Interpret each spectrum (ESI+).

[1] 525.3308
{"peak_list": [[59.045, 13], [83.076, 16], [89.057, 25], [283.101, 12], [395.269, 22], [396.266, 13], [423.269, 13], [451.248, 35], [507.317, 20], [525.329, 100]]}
Losses from the precursor: H2O to 507.317. Formula: undetermined. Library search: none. Retention 162 s.

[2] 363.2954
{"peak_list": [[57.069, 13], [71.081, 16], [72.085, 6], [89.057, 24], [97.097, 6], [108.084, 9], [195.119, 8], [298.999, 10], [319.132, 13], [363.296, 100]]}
By mass alone: 57.069 C4H9+. Formula: undetermined. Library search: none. Retention 155 s.

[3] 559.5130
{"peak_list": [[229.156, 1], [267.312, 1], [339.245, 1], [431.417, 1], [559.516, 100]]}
Ion formula C34H68N2NaO2+; adduct and structure open. This ion alone may not settle the call. Retention 167 s.

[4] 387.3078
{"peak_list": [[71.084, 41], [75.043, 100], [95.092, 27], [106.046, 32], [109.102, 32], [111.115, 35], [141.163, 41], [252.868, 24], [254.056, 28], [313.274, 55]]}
Ion formula C22H43O5+; adduct and structure open. A better scan would help confirm this. Much of the strong signal is not assigned to this ion. Retention 160 s.

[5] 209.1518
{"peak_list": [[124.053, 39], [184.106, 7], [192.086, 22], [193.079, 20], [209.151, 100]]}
Best ion formula, uncertain: C13H21O2+. May be an in-source fragment. Retention 157 s.

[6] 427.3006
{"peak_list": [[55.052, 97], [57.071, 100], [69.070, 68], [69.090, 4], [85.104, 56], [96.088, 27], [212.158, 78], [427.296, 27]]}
By mass alone: 69.070 C5H9+, 57.071 C4H9+. Formula: undetermined. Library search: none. Retention 157 s.

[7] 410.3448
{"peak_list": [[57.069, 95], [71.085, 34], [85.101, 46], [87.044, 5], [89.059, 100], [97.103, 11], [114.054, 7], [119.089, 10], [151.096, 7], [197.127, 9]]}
[M+NH4]+ of C21H44O6; a weak lead is 2-[2-[2-[2-(2-undecoxyethoxy)ethoxy]ethoxy]ethoxy]ethanol, CCCCCCCCCCCOCCOCCOCCOCCOCCO or something close to it. Likely class: Organooxygen compounds. Retention 151 s.
Chance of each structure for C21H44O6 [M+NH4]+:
- 2-[2-[2-[2-(2-undecoxyethoxy)ethoxy]ethoxy]ethoxy]ethanol, CCCCCCCCCCCOCCOCCOCCOCCOCCO (61%)
- none of these (39%)

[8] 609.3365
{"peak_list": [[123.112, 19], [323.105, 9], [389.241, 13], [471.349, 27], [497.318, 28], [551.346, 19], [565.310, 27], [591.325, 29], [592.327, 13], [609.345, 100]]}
Losses from the precursor: H2O to 591.325. Formula: undetermined. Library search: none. Retention 167 s.

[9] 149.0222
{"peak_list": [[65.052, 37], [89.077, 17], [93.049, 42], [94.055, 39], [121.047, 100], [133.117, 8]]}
Best ion formula, uncertain: C8H5O3+. A better scan would help confirm this. Retention 154 s.

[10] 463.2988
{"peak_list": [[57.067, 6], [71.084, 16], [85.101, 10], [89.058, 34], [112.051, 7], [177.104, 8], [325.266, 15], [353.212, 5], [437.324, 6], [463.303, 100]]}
Best ion formula, uncertain: C25H44NaO6+. A better scan would help confirm this. Retention 155 s.

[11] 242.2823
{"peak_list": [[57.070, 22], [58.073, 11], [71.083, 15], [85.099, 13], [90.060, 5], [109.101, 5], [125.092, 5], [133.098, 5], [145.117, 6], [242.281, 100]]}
Ion formula C16H36N+; adduct and structure open. Retention 157 s.

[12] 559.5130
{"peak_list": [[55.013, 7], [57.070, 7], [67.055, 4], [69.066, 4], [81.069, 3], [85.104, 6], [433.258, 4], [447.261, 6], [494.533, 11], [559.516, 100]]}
Ion formula C34H68N2NaO2+; adduct and structure open. This ion alone may not settle the call. Retention 163 s.

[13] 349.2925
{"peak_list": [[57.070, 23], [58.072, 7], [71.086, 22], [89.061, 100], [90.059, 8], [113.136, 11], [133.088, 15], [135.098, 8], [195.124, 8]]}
Ion formula C19H41O5+; adduct and structure open. A better scan would help confirm this. Retention 152 s.

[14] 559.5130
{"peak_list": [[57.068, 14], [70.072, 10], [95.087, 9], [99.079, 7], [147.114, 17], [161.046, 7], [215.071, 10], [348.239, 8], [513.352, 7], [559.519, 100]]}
Ion formula C34H68N2NaO2+; adduct and structure open. This ion alone may not settle the call. Retention 165 s.

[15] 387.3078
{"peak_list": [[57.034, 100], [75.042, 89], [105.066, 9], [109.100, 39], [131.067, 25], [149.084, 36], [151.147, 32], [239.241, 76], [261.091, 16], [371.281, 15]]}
By mass alone: 75.042 C3H7O2+, 57.034 C3H5O+. Formula: undetermined. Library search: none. Retention 160 s.

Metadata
Organism: Antarctic bacteria
Acquired on: Agilent QTOF
Medium: YEME
Treatment: sodium nitroprusside (SNP)
Title: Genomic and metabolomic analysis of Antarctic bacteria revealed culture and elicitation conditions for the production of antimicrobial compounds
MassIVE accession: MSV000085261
